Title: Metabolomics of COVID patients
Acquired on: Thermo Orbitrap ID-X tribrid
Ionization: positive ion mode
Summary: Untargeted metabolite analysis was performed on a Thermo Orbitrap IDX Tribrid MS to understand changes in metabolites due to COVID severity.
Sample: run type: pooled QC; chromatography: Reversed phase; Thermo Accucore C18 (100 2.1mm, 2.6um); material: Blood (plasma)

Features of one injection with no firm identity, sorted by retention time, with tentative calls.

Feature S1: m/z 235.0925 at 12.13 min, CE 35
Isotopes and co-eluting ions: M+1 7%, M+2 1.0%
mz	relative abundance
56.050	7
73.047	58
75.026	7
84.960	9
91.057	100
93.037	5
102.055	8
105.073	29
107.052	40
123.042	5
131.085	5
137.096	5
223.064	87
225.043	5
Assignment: Reads as metal adduct ion. (p = 0.93)

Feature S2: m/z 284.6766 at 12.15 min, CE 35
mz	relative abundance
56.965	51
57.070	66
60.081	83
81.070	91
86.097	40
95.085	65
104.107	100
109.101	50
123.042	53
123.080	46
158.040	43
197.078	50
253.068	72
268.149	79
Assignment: Low-mass fragments fit 81.070 C6H9+, 60.081 C3H10N+, 57.070 C4H9+. The spectrum may be mixed.

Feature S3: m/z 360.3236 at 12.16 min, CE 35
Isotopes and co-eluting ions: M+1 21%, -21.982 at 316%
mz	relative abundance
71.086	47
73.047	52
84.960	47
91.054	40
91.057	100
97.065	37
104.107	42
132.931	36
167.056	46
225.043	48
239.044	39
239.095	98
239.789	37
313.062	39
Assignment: Composition C22H43NNaO+; not identified further. This ion alone may not settle the call. Much of the strong signal is not assigned to this ion.

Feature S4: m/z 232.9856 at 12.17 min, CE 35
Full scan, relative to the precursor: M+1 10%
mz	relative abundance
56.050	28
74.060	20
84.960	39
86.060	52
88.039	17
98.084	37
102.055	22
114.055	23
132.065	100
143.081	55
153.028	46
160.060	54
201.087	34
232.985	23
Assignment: Precursor loses SO3 to 153.028.

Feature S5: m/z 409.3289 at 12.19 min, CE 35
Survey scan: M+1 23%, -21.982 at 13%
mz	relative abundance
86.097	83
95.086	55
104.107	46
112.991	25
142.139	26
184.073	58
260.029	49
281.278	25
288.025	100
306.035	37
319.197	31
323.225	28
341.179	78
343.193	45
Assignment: Low-mass fragments fit 104.107 C5H14NO+, 95.086 C7H11+, 86.097 C5H12N+. Often a marker: 104.107 (choline); isomers are possible.

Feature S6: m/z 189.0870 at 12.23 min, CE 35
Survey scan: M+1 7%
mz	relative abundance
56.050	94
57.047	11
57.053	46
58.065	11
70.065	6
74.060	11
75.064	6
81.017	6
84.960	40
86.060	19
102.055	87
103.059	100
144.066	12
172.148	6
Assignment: Precursor loses CH3NO to 144.066. Best ion formula, uncertain: C7H13N2O4+. Likely class: Carboxylic acids and derivatives. A better scan would help confirm this. (p = 0.84)

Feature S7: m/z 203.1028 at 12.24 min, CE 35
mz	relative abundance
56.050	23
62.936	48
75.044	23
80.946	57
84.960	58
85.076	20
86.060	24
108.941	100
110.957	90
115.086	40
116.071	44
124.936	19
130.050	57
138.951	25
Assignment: Low-mass fragments fit 130.050 C5H8NO3+, 116.071 C5H10NO2+, 115.086 C5H11N2O+, 86.060 C4H8NO+, 85.076 C4H9N2+, 75.044 C3H7O2+, 56.050 C3H6N+. The spectrum may be mixed.

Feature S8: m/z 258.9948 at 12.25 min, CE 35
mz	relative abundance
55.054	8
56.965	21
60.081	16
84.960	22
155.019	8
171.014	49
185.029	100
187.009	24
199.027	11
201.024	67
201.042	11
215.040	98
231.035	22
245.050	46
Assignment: Low-mass fragments fit 55.054 C4H7+.

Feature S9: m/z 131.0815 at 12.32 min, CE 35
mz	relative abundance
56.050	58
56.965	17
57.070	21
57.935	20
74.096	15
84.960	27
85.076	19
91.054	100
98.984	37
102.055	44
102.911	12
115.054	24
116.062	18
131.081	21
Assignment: Precursor loses C2H5NO2 to 56.050. Main product ions: 102.055 C4H8NO2+, 85.076 C4H9N2+, 57.070 C4H9+, 56.050 C3H6N+. Ion C5H11N2O2+, likely [M+H]+ of C5H10N2O2; structure open. Much of the strong signal is not assigned to this ion. The spectrum may be mixed.

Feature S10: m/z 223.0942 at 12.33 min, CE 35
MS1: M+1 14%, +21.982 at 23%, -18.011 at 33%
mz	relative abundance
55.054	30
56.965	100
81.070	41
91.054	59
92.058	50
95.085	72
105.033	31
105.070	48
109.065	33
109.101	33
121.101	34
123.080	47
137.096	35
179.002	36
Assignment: Low-mass fragments fit 137.096 C9H13O+, 123.080 C8H11O+, 121.101 C9H13+, 109.101 C8H13+, 109.065 C7H9O+, 95.085 C7H11+, 81.070 C6H9+, 55.054 C4H7+.

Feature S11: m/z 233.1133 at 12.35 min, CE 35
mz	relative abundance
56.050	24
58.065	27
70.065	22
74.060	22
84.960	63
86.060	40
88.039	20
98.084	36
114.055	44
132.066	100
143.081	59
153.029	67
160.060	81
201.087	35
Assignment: Precursor loses CH4O to 201.087. Fragment formulas: 160.060 C6H10NO4+, 143.081 C6H11N2O2+, 132.066 C5H10NO3+. Best ion formula, uncertain: C9H17N2O5+. (p = 0.78) The spectrum may be mixed.

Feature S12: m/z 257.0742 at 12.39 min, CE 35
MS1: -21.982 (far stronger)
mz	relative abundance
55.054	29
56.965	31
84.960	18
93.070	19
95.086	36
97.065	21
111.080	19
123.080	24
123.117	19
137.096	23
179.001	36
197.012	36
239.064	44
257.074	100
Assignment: Precursor loses H2O to 239.064. Best ion formula, uncertain: C8H14N2NaO6+. This ion alone may not settle the call. (p = 0.76)

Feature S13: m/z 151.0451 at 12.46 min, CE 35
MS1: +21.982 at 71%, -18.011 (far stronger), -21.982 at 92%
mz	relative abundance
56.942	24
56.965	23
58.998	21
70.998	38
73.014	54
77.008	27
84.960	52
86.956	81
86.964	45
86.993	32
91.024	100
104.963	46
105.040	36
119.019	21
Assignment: Precursor loses CH4O to 119.019, CH2O2 to 105.040, C2H4O2 to 91.024.

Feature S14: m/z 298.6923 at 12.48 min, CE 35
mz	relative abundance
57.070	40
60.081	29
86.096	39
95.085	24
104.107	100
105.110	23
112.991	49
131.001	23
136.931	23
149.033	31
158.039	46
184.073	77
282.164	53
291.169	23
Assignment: Low-mass fragments fit 95.085 C7H11+, 86.096 C5H12N+, 60.081 C3H10N+, 57.070 C4H9+. The spectrum may be mixed.

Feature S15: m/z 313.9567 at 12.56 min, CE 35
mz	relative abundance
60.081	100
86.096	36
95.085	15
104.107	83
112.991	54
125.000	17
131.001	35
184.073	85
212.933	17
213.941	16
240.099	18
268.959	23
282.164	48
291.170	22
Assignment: Reads as inorganic or metal-containing ion. A better scan would help confirm this. (p = 0.78)

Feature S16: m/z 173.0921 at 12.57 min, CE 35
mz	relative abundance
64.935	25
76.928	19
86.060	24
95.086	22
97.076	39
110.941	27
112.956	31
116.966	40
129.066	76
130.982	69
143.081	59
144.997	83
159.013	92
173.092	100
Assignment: Precursor loses CH2O to 143.081. Best ion formula, uncertain: C7H13N2O3+. This ion alone may not settle the call. The spectrum may be mixed.

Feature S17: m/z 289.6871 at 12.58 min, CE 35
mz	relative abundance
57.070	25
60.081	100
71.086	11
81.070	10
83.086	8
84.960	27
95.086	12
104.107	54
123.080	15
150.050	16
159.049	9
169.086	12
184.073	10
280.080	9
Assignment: Low-mass fragments fit 83.086 C6H11+, 81.070 C6H9+, 71.086 C5H11+, 60.081 C3H10N+, 57.070 C4H9+.

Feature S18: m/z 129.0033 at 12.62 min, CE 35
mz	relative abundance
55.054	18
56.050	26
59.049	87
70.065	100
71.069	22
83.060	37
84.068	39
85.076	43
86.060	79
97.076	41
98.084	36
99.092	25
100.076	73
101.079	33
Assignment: Unknown. The spectrum may be mixed.

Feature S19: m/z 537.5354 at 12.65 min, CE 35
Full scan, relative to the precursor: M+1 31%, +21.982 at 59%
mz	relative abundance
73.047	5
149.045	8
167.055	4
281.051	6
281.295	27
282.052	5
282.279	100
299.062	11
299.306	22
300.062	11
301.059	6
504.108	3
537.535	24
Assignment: Best ion formula, uncertain: C34H69N2O2+. This spectrum alone may not be enough to confirm it. (p = 0.84).
Possible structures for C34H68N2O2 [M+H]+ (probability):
N-[2-(hexadecanoylamino)ethyl]hexadecanamide, CCCCCCCCCCCCCCCC(=O)NCCNC(=O)CCCCCCCCCCCCCCC, p=48%
none of these, p=52%

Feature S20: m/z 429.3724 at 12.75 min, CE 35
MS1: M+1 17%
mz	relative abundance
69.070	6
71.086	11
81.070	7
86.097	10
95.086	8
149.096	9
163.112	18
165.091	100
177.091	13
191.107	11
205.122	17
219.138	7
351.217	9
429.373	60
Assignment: Low-mass fragments fit 165.091 C10H13O2+, 163.112 C11H15O+, 149.096 C10H13O+, 95.086 C7H11+, 86.097 C5H12N+, 81.070 C6H9+, 71.086 C5H11+, 69.070 C5H9+.

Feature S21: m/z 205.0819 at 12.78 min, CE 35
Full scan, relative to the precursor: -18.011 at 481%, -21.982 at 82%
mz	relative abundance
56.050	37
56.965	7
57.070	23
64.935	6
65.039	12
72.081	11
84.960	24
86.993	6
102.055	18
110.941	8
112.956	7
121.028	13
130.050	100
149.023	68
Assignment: Precursor loses C2H5NO2 to 130.050. Fragments: 130.050 C5H8NO3+, 102.055 C4H8NO2+, 72.081 C4H10N+, 65.039 C5H5+, 57.070 C4H9+, 56.050 C3H6N+. Ion C7H13N2O5+, likely [M+H]+ of C7H12N2O5; structure open. Likely class: Carboxylic acids and derivatives. (p = 0.89).
Possible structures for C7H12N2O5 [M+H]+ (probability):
O=CN(CCNCC(=O)O)CC(=O)O (in silico), p=18%
glycyl-glutamate, NCC(=O)NC(CCC(=O)O)C(=O)O, p=4%
none of these, p=78%

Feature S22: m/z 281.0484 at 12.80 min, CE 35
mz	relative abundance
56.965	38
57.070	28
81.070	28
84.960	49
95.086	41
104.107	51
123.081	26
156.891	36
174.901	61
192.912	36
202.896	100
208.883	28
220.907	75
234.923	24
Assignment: Low-mass fragments fit 123.081 C8H11O+, 95.086 C7H11+, 81.070 C6H9+, 57.070 C4H9+. The spectrum may be mixed.

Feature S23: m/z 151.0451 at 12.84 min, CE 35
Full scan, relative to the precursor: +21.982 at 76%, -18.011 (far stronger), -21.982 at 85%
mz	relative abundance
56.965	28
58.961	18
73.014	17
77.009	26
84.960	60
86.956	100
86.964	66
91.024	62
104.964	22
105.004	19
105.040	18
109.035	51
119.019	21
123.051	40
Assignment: Precursor loses CO to 123.051, CH4O to 119.019, C2H2O to 109.035, C2H4O2 to 91.024.

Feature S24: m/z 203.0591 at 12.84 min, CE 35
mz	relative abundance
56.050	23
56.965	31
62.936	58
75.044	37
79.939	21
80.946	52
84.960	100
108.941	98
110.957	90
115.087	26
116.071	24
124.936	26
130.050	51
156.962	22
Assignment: Low-mass fragments fit 130.050 C5H8NO3+, 116.071 C5H10NO2+, 115.087 C5H11N2O+, 75.044 C3H7O2+, 56.050 C3H6N+. The spectrum may be mixed.

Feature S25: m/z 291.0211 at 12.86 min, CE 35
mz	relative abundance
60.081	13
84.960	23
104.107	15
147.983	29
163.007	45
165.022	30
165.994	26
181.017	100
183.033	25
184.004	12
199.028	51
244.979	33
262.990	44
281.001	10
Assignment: Reads as metal adduct ion. (p = 0.73) The spectrum may be mixed.

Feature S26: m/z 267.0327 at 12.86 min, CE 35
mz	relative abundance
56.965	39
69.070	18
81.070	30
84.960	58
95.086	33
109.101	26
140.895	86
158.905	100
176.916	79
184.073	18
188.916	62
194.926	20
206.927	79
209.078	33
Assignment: Low-mass fragments fit 81.070 C6H9+. The spectrum may be mixed.

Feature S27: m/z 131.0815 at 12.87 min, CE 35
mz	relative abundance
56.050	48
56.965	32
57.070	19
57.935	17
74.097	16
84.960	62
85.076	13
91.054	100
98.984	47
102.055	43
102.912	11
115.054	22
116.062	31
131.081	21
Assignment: Precursor loses C2H5NO2 to 56.050. Peaks explained: 102.055 C4H8NO2+, 57.070 C4H9+, 56.050 C3H6N+. Ion C5H11N2O2+, likely [M+H]+ of C5H10N2O2; structure open. Much of the strong signal is not assigned to this ion. The spectrum may be mixed.

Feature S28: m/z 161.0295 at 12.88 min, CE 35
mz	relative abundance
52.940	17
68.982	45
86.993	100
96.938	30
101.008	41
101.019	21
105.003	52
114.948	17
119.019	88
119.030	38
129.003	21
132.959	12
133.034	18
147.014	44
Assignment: Precursor loses CO to 133.034, CH4O to 129.003, C2H2O to 119.019, C2H4O2 to 101.008.

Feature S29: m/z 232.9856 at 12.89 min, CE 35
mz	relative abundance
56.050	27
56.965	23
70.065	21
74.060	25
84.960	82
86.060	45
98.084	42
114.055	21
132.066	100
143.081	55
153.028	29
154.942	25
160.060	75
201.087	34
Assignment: Precursor loses SO3 to 153.028.
